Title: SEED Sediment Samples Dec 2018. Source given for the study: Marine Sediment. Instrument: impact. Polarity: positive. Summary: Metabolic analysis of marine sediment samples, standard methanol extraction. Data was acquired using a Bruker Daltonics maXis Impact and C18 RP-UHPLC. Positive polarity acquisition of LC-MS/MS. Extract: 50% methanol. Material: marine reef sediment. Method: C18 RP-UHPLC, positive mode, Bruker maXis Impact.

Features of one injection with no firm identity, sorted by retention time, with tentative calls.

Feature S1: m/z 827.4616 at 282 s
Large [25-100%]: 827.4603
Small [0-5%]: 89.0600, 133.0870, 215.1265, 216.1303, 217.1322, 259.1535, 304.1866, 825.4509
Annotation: Ion formula C37H72NaO18+; adduct and structure open. Another ion of the same compound would help confirm this.

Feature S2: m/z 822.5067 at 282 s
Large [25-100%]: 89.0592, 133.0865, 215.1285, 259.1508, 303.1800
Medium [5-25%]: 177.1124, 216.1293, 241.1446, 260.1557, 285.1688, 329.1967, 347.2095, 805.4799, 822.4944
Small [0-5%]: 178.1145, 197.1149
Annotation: Main product ions: 303.1800 C15H27O6+, 177.1124 C8H17O4+, 133.0865 C6H13O3+, 89.0592 C4H9O2+. Ion C37H76NO18+, likely [M+NH4]+ of C37H72O18; structure open.

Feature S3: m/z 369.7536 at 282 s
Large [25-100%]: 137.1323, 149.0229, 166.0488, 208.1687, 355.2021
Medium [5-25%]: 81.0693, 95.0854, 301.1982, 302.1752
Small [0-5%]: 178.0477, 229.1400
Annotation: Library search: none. No confident formula. Low-mass fragments fit 137.1323 C10H17+, 95.0854 C7H11+, 81.0693 C6H9+.

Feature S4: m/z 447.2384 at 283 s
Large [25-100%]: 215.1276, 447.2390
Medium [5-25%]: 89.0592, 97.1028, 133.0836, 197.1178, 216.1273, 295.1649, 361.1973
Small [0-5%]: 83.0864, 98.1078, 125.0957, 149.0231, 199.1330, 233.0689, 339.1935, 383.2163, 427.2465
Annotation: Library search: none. No confident formula. Low-mass fragments fit 125.0957 C8H13O+, 89.0592 C4H9O2+.

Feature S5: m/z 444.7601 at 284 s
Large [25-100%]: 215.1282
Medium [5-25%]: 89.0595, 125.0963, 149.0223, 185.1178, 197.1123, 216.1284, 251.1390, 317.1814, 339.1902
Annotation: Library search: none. No confident formula. Low-mass fragments fit 125.0963 C8H13O+, 89.0595 C4H9O2+.

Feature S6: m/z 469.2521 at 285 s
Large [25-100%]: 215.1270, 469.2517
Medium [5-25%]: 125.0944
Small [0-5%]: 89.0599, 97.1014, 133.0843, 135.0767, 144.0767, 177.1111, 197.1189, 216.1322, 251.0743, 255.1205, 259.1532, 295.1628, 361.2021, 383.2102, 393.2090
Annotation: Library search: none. No confident formula. Low-mass fragments fit 144.0767 C5H10N3O2+, 97.1014 C7H13+, 89.0599 C4H9O2+.

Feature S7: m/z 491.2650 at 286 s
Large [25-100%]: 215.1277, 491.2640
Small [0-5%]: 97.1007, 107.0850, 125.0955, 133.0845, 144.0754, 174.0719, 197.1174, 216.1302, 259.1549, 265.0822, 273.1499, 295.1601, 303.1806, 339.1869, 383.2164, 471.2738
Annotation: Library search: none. No confident formula. Low-mass fragments fit 125.0955 C8H13O+, 107.0850 C8H11+, 97.1007 C7H13+.

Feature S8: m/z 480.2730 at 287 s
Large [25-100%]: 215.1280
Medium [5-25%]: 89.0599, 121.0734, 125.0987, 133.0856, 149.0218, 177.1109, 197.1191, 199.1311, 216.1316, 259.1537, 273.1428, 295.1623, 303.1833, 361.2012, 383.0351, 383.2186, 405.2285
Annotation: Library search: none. No confident formula. Low-mass fragments fit 133.0856 C6H13O3+, 89.0599 C4H9O2+.

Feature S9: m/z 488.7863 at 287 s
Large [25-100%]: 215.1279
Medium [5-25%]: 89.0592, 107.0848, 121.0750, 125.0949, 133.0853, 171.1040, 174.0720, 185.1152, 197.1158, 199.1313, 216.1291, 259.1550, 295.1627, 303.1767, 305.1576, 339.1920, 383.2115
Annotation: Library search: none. No confident formula. Low-mass fragments fit 133.0853 C6H13O3+, 107.0848 C8H11+, 89.0592 C4H9O2+.

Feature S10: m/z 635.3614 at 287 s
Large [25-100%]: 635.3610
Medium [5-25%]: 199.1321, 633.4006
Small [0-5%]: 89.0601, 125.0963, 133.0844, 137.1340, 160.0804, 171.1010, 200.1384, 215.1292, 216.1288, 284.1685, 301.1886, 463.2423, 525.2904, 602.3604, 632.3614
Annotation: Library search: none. No confident formula. Low-mass fragments fit 171.1010 C9H15O3+, 125.0963 C8H13O+, 89.0601 C4H9O2+.

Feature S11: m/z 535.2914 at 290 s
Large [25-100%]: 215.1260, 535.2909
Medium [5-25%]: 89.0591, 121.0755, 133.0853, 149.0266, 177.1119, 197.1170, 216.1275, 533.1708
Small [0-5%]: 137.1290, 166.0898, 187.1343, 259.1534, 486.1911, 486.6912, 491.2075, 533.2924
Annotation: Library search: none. No confident formula. Low-mass fragments fit 133.0853 C6H13O3+, 121.0755 C7H9N2+, 89.0591 C4H9O2+.

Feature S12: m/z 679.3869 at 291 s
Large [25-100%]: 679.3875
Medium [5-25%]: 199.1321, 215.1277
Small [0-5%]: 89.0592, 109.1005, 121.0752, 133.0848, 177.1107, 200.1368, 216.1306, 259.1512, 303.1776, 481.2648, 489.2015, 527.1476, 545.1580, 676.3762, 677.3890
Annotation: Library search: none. No confident formula. Low-mass fragments fit 121.0752 C7H9N2+, 109.1005 C8H13+, 89.0592 C4H9O2+.

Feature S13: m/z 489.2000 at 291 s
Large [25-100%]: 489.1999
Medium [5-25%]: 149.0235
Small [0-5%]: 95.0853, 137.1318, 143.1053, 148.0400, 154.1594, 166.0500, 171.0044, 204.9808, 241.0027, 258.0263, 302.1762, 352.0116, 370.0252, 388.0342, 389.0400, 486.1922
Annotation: Ion C26H30N2NaO6+, likely [M+Na]+ of C26H30N2O6; structure open. Another ion of the same compound would help confirm this. Estimated probability 0.87.

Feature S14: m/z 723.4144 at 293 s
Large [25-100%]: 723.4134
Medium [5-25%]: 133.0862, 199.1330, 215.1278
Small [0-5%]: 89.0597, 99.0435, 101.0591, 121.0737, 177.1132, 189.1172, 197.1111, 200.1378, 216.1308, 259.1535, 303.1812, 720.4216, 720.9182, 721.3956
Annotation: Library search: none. No confident formula. Low-mass fragments fit 133.0862 C6H13O3+, 99.0435 C5H7O2+, 89.0597 C4H9O2+.

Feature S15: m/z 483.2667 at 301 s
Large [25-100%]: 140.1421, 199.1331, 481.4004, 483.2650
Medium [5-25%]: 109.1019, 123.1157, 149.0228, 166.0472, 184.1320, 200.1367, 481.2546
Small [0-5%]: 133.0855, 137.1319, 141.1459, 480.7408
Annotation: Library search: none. No confident formula. Low-mass fragments fit 137.1319 C10H17+, 133.0855 C6H13O3+.

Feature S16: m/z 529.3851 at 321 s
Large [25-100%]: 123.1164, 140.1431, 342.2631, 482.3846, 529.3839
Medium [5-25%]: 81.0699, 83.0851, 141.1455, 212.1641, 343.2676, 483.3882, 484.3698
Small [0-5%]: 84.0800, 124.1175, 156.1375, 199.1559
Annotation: Peaks explained: 342.2631 C19H36NO4+, 140.1431 C9H18N+, 123.1164 C9H15+, 83.0851 C6H11+. Best ion formula, uncertain: C28H53N2O7+. Estimated probability 0.58.

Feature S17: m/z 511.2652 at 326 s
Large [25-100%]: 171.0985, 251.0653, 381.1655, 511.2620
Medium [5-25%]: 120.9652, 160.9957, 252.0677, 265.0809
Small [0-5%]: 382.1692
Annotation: Assigned ions: 381.1655 C14H31NaO8P+, 251.0653 C7H17NaO6P+, 171.0985 C7H16NaO3+. Best ion formula, uncertain: C21H45NaO10P+. Estimated probability 0.52.
Structure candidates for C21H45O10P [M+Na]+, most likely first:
  tris[3-(3-methoxypropoxy)propyl] phosphate, COCCCOCCCOP(=O)(OCCCOCCCOC)OCCCOCCCOC (8%)
  tris[2-(2-propoxyethoxy)ethyl] phosphate, CCCOCCOCCOP(=O)(OCCOCCOCCC)OCCOCCOCCC (6%)
  COCC(C)OCC(C)OP(=O)(OC(C)COC(C)COC)OC(C)COC(C)COC (in silico) (3%)
  not listed (83%)

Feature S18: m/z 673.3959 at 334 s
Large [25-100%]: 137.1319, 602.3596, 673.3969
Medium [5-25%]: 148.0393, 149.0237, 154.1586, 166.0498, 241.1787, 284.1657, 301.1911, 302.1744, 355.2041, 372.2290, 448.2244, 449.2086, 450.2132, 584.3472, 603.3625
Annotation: Fragments: 302.1744 C18H24NO3+, 301.1911 C18H25N2O2+, 154.1586 C10H20N+, 149.0237 C8H5O3+, 148.0393 C8H6NO2+, 137.1319 C10H17+. Best ion formula, uncertain: C39H53N4O6+. Estimated probability 0.64.

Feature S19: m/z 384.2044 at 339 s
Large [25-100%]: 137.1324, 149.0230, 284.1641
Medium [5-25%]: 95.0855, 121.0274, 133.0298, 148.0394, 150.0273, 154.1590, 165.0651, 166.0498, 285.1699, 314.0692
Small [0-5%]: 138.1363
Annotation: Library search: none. No confident formula. Low-mass fragments fit 154.1590 C10H20N+, 137.1324 C10H17+, 95.0855 C7H11+.

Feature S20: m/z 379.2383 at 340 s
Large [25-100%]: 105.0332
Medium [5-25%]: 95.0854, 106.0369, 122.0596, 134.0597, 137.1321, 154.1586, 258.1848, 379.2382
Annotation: Fragments: 137.1321 C10H17+, 105.0332 C7H5O+. [M+H]+ of C24H30N2O2; best candidate, uncertain: N-[(5-benzamido-1,3,3-trimethylcyclohexyl)methyl]benzamide, CC1(C)CC(NC(=O)c2ccccc2)CC(C)(CNC(=O)c2ccccc2)C1. Class: Benzene and substituted derivatives. Estimated probability 0.65.
Structure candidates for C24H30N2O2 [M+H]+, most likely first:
  N-[(5-benzamido-1,3,3-trimethylcyclohexyl)methyl]benzamide, CC1(C)CC(NC(=O)c2ccccc2)CC(C)(CNC(=O)c2ccccc2)C1 (65%)
  N-[4-(2-benzamidopropan-2-yl)-1-methylcyclohexyl]benzamide, CC1(NC(=O)c2ccccc2)CCC(C(C)(C)NC(=O)c2ccccc2)CC1 (4%)
  not listed (31%)

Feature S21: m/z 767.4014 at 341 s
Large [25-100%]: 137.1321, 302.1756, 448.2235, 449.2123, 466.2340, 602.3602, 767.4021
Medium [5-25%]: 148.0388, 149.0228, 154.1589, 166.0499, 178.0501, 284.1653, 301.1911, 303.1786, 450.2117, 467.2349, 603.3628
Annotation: Main product ions: 302.1756 C18H24NO3+, 149.0228 C8H5O3+, 137.1321 C10H17+. Ion C44H55N4O8+, likely [M+H]+ of C44H54N4O8; structure open. Estimated probability 0.81.

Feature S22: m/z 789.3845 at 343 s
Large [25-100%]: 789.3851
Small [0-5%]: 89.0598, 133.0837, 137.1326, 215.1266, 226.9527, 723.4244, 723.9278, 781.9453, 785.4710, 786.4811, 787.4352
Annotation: Best ion formula, uncertain: C44H54N4NaO8+. Another ion of the same compound would help confirm this.

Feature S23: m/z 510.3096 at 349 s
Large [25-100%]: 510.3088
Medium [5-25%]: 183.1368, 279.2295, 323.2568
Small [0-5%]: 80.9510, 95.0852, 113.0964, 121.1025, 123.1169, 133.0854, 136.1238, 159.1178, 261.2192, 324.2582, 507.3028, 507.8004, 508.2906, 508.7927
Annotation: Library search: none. No confident formula. Low-mass fragments fit 133.0854 C6H13O3+, 123.1169 C9H15+, 113.0964 C7H13O+, 95.0852 C7H11+.

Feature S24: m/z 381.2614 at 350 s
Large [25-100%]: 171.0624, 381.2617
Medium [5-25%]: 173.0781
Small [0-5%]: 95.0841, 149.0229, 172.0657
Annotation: Fragments: 173.0781 C6H14NaO4+, 171.0624 C6H12NaO4+. Best ion formula, uncertain: C20H38NaO5+. Estimated probability 0.67.

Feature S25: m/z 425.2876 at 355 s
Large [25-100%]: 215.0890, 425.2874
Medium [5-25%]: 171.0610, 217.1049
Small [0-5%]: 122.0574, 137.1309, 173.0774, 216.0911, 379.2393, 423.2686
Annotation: Ion C22H42NaO6+, likely [M+Na]+ of C22H42O6; structure open. Estimated probability 0.74.
